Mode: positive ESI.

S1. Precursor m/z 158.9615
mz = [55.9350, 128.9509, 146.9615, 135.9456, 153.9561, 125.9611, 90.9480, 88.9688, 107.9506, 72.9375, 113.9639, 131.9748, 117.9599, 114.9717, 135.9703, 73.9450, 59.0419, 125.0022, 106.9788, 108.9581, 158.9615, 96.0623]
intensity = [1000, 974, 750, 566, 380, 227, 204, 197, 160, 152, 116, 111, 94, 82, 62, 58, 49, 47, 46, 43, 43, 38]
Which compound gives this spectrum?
Reads as inorganic or metal-containing ion. RT = 0.1 min

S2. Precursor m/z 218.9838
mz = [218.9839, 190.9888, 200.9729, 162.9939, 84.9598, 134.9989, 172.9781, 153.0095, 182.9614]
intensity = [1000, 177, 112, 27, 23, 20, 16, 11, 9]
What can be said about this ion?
Reads as inorganic or metal-containing ion. This scan alone may not settle the call. RT = 0.2 min

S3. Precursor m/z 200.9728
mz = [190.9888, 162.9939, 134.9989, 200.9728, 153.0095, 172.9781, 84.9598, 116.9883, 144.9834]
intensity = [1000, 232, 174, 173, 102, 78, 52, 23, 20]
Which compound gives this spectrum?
Reads as calcium adduct ion (CaC8H3NO3+). RT = 0.2 min

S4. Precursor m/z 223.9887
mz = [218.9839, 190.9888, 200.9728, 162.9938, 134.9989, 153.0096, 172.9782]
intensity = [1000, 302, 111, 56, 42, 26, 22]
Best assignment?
Reads as metal adduct ion. RT = 0.2 min

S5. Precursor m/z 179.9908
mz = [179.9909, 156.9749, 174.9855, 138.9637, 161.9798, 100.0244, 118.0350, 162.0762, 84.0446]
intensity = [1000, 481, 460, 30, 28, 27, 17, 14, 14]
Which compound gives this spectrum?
Reads as inorganic or metal-containing ion. RT = 0.2 min

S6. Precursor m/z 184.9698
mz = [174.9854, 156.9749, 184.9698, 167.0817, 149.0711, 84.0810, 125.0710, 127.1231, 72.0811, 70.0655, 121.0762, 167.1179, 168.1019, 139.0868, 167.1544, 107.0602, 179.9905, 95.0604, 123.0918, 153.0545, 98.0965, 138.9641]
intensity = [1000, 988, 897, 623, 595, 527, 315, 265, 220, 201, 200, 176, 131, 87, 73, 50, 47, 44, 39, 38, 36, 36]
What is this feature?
Reads as inorganic or metal-containing ion. This scan alone may not settle the call. RT = 0.3 min

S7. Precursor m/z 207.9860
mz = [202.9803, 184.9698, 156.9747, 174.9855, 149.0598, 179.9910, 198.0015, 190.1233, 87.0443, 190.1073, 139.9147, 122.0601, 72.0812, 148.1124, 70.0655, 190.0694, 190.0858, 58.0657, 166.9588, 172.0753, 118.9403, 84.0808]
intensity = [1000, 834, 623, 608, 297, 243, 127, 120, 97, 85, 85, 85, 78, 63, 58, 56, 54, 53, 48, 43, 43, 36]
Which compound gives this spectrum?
Reads as inorganic or metal-containing ion. RT = 0.3 min

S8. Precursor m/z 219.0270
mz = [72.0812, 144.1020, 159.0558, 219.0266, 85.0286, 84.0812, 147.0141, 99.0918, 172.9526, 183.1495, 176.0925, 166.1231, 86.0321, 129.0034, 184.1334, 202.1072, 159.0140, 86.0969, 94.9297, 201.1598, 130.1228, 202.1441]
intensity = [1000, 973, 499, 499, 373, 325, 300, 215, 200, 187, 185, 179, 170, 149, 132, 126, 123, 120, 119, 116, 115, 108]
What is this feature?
By mass alone: 85.0286 C4H5O2+. RT = 0.3 min

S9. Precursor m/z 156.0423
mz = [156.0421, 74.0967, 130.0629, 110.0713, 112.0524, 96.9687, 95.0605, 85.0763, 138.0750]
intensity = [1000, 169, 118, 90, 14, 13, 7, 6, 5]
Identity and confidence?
No annotation. RT = 0.3 min

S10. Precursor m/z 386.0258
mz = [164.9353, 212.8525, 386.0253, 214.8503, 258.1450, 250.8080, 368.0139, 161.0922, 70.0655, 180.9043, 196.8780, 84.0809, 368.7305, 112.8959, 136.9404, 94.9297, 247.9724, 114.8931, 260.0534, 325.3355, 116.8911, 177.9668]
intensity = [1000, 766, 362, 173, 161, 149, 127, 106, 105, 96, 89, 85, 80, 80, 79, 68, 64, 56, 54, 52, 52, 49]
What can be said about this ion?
Reads as inorganic or metal-containing ion. RT = 0.3 min

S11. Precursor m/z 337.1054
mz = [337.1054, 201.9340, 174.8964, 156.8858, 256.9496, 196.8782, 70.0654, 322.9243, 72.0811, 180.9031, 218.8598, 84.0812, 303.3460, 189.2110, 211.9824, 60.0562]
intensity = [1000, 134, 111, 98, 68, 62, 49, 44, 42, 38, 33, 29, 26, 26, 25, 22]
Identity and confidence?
By mass alone: 84.0812 C5H10N+, 72.0811 C4H10N+, 70.0654 C4H8N+. Commonly read as 84.0812 (lysine or pipecolate immonium), 70.0654 (proline immonium), though other structures fit. RT = 0.3 min

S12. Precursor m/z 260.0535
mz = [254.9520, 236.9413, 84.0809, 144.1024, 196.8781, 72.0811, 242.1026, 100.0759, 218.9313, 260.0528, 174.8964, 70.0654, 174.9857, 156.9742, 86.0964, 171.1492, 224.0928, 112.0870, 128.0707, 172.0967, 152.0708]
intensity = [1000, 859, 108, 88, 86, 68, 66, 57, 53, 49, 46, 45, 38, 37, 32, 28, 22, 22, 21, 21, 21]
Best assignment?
Tentative composition C11H11NNaO5+. Another ion of the same compound would help confirm this. Some main peaks are unassigned, so the spectrum may be mixed. RT = 0.3 min

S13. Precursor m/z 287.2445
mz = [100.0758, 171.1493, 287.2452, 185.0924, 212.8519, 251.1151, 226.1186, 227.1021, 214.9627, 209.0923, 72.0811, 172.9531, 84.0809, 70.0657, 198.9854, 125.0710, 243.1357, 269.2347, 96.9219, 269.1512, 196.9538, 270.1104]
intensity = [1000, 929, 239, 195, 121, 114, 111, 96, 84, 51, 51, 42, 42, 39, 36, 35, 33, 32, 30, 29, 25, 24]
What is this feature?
By mass alone: 171.1493 C9H19N2O+, 100.0758 C5H10NO+, 72.0811 C4H10N+. Ranked ion formulas (unconfirmed): C14H31N4O2+ 0.50. RT = 0.3 min

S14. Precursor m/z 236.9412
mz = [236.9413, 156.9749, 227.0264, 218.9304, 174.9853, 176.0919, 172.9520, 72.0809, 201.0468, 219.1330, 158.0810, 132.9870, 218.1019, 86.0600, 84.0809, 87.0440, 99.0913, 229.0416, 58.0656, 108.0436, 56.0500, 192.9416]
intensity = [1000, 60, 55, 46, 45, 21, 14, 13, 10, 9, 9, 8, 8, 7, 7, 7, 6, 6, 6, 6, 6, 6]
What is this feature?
Reads as inorganic or metal-containing ion. This scan alone may not settle the call. RT = 0.3 min

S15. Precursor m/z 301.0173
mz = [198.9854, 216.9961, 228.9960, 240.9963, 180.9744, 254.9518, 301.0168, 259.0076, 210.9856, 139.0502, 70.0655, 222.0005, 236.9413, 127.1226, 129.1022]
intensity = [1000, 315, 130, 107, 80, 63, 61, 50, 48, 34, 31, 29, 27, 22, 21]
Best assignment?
Reads as inorganic or metal-containing ion. This scan alone may not settle the call. RT = 0.4 min

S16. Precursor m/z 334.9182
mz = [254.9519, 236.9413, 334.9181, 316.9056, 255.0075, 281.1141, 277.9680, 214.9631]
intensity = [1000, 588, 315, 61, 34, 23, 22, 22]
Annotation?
Reads as inorganic or metal-containing ion. RT = 0.4 min

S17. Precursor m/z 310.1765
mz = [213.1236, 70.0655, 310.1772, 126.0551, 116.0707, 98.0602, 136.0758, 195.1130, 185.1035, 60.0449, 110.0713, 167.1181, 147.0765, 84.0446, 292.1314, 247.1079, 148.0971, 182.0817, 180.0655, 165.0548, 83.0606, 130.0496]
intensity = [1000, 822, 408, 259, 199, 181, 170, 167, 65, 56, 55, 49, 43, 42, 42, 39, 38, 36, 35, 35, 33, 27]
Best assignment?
Likely Pro-Pro-Pro, O=C(O)C1CCCN1C(=O)C1CCCN1C(=O)C1CCCN1 or a close isomer (C15H23N3O4, [M+H]+). Class: Polypeptides. RT = 0.4 min.
Ranked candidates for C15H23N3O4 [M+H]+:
Pro-Pro-Pro, O=C(O)C1CCCN1C(=O)C1CCCN1C(=O)C1CCCN1 (0.76)
none of these (0.24)
Assigned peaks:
310.1772 precursor
213.1236 C10H17N2O3+
195.1130 C10H15N2O2+
167.1181 C9H15N2O+
147.0765 C5H11N2O3+
136.0758 C8H10NO+
126.0551 C6H8NO2+
116.0707 C5H10NO2+
110.0713 C5H8N3+
98.0602 C5H8NO+
84.0446 C4H6NO+
70.0655 C4H8N+
60.0449 C2H6NO+

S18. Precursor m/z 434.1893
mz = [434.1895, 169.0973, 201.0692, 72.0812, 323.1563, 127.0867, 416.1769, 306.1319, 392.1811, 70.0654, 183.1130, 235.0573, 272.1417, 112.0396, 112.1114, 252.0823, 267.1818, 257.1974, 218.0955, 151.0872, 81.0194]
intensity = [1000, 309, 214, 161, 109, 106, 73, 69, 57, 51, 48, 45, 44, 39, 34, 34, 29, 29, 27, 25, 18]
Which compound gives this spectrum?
C17H32N5O4S2+; most likely C17H31N5O4S2 as [M+H]+. No structure assigned. Class: Carboxylic acids and derivatives. RT = 0.4 min.
Assigned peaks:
434.1895 precursor
323.1563 C12H27N4O2S2+
267.1818 C13H23N4O2+
257.1974 C12H25N4O2+
252.0823 C13H16O3S+•
218.0955 C8H16N3O2S+
183.1130 C9H15N2O2+
169.0973 C8H13N2O2+
151.0872 C8H11N2O+
127.0867 C6H11N2O+
112.1114 C7H14N+
112.0396 C5H6NO2+
72.0812 C4H10N+
70.0654 C4H8N+

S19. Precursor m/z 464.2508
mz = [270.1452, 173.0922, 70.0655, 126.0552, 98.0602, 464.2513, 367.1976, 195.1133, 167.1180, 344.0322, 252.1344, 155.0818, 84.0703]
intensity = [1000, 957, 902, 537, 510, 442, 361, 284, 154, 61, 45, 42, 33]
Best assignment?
Likely O=C(O)CNC(=O)C1CCCN1C(=O)C1CCCN1C(=O)C1CCCN1C(=O)C1CCCN1 or a close isomer (C22H33N5O6, [M+H]+). Class: Polypeptides. RT = 0.4 min.
Ranked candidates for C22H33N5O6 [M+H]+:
O=C(O)CNC(=O)C1CCCN1C(=O)C1CCCN1C(=O)C1CCCN1C(=O)C1CCCN1 (0.74)
none of these (0.26)
Assigned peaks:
464.2513 precursor
367.1976 C17H27N4O5+
270.1452 C12H20N3O4+
252.1344 C12H18N3O3+
195.1133 C10H15N2O2+
173.0922 C7H13N2O3+
167.1180 C9H15N2O+
155.0818 C7H11N2O2+
126.0552 C6H8NO2+
98.0602 C5H8NO+
70.0655 C4H8N+

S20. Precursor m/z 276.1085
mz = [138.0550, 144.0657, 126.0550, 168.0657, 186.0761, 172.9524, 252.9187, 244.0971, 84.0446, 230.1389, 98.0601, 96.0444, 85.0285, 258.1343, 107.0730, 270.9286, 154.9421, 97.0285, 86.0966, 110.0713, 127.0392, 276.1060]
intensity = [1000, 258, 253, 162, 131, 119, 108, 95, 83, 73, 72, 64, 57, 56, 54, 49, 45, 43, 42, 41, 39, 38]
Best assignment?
Tentatively N-Acetylmuramic Acid, CC(=O)NC1C(O)OC(CO)C(O)C1OC(C)C(=O)O or a related isomer (C11H19NO8, [M+H-H2O]+). RT = 0.4 min.
Ranked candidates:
N-Acetylmuramic Acid, CC(=O)NC1C(O)OC(CO)C(O)C1OC(C)C(=O)O as [M+H-H2O]+ (0.42)
CC(O)=NC1C2OCC(O2)C(O)C1OC(C)C(=O)O as [M+H]+ (0.19)
C=CC(=O)N(C(C)=O)C1C(O)OC(CO)C(O)C1O as [M+H]+ (0.06)
CC(=O)N(C(=O)C(C)O)C1C(O)OC(CO)C(O)C1O as [M+H-H2O]+ (in silico) (0.03)
none of these (0.30)
Assigned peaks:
276.1060 precursor
186.0761 C8H12NO4+
168.0657 C8H10NO3+
144.0657 C6H10NO3+
138.0550 C7H8NO2+
126.0550 C6H8NO2+
98.0601 C5H8NO+
97.0285 C5H5O2+
96.0444 C5H6NO+
86.0966 C5H12N+
85.0285 C4H5O2+
84.0446 C4H6NO+

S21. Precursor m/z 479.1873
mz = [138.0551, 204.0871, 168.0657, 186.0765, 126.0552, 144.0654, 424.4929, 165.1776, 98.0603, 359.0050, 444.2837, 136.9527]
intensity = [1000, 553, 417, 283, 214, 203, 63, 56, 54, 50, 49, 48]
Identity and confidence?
Likely (NAG)(NAM)-None, CC(=O)NC1C(OC2C(CO)OC(O)C(NC(C)=O)C2OC(C)C(=O)O)OC(CO)C(O)C1O or a close isomer (C19H32N2O13, [M+H-H2O]+). RT = 0.5 min.
Ranked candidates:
(NAG)(NAM)-None, CC(=O)NC1C(OC2C(CO)OC(O)C(NC(C)=O)C2OC(C)C(=O)O)OC(CO)C(O)C1O as [M+H-H2O]+ (0.48)
(NAG)(anNAM)-None, CC(=O)NC1C(OC2C3COC(O3)C(NC(C)=O)C2OC(C)C(=O)O)OC(CO)C(O)C1O as [M+H]+ (0.07)
beta-MurNAc-(1->4)-GlcpNAc, CC(=O)NC1C(O)OC(CO)C(OC2OC(CO)C(O)C(OC(C)C(=O)O)C2NC(C)=O)C1O as [M+H-H2O]+ (0.07)
CC(=O)NC1C(OC(=O)C(C)OC2C(O)C(CO)OC(O)C2NC(C)=O)OC(CO)C(O)C1O as [M+H-H2O]+ (0.03)
none of these (0.35)
Assigned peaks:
204.0871 C8H14NO5+
186.0765 C8H12NO4+
168.0657 C8H10NO3+
144.0654 C6H10NO3+
138.0551 C7H8NO2+
126.0552 C6H8NO2+
98.0603 C5H8NO+

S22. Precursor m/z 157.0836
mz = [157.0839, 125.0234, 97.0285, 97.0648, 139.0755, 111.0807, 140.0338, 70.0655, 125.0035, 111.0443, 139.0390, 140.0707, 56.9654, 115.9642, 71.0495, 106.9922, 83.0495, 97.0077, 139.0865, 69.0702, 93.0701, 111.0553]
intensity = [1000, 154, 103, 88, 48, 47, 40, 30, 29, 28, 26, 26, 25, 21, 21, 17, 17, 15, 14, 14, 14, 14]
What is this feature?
By mass alone: 111.0553 C5H7N2O+, 111.0443 C6H7O2+, 97.0285 C5H5O2+, 83.0495 C5H7O+. RT = 0.5 min

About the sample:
Organism: Homo sapiens
Instrument: Q Exactive
Extract: methanol-water (4:1)
Time: day 2
Clinical group: Staphylococcus aureus device infection
Method: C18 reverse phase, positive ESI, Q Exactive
Treatment: bacteriophage therapy with antibiotics
Material: saliva swab
Title: Bacteriophage
Keywords: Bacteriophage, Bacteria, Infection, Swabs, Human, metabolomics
